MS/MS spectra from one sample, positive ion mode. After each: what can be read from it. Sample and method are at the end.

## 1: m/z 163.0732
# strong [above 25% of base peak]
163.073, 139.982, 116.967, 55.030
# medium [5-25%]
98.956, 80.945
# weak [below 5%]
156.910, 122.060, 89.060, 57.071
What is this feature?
Tentative composition C6H7N6+. May be an in-source fragment. Much of the strong signal is not assigned to this ion. Elutes at 243 s.

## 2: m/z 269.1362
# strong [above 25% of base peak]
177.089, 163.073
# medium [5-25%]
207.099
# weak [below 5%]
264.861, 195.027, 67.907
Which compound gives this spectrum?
No formula scored well. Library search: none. Elutes at 297 s.

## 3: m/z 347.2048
# strong [above 25% of base peak]
239.126, 163.073 [C6H7N6+]
# medium [5-25%]
209.115, 207.099, 177.089 [C7H9N6+]
# weak [below 5%]
315.178
Identity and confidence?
Tentatively COCNc1nc(N(COC)COC)nc(N(COC)COC)n1 (C13H26N6O5, [M+H]+). (p = 0.69). Elutes at 285 s.
Ranked candidates for C13H26N6O5 [M+H]+: COCNc1nc(N(COC)COC)nc(N(COC)COC)n1: 0.69; something else: 0.31

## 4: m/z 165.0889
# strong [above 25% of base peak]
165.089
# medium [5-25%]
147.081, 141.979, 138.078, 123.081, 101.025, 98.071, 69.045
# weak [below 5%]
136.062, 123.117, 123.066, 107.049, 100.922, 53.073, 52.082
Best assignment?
Composition C6H9N6+; not identified further. A better scan would help confirm this. Elutes at 42 s.

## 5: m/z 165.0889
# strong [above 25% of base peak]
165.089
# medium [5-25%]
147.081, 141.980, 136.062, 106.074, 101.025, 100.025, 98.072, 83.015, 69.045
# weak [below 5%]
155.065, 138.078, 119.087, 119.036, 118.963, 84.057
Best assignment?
Tentative composition C6H9N6+. This spectrum alone may not be enough to confirm it. Elutes at 205 s.

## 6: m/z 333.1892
# strong [above 25% of base peak]
225.110, 163.073 [C6H7N6+]
# medium [5-25%]
239.126 [C9H15N6O2+ (C3H10O3 lost)], 195.099, 177.089 [C7H9N6+], 165.089 [C6H9N6+]
# weak [below 5%]
301.163, 271.151, 207.099
Best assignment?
Tentatively COCN(COC)c1nc(NCO)nc(N(COC)COC)n1 or a related isomer (C12H24N6O5, [M+H]+). (p = 0.53). Elutes at 247 s.
Ranked candidates for C12H24N6O5 [M+H]+: COCN(COC)c1nc(NCO)nc(N(COC)COC)n1: 0.38; COCNc1nc(N(CO)COC)nc(N(COC)COC)n1: 0.30; something else: 0.32

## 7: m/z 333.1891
# strong [above 25% of base peak]
239.126 [C9H15N6O2+ (C3H10O3 lost)], 163.073 [C6H7N6+]
# medium [5-25%]
225.110, 209.115, 195.099, 177.088
# weak [below 5%]
301.161, 207.099, 165.088
Best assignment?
Tentatively COCN(COC)c1nc(NCO)nc(N(COC)COC)n1 or a related isomer (C12H24N6O5, [M+H]+). (p = 0.53). Elutes at 285 s.
Ranked candidates for C12H24N6O5 [M+H]+: COCN(COC)c1nc(NCO)nc(N(COC)COC)n1: 0.29; COCNc1nc(N(CO)COC)nc(N(COC)COC)n1: 0.29; something else: 0.42

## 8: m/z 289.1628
# strong [above 25% of base peak]
195.099 [C7H11N6O+ (C3H10O3 lost)], 165.089, 151.073
# weak [below 5%]
257.137 [C9H17N6O3+ (CH4O lost)], 227.126 [C8H15N6O2+ (C2H6O2 lost)]
Annotation?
Composition C10H21N6O4+; not identified further. (p = 0.95). Elutes at 199 s.

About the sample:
Source given for the study: AH 48
Acquired on: Q Exactive
Title: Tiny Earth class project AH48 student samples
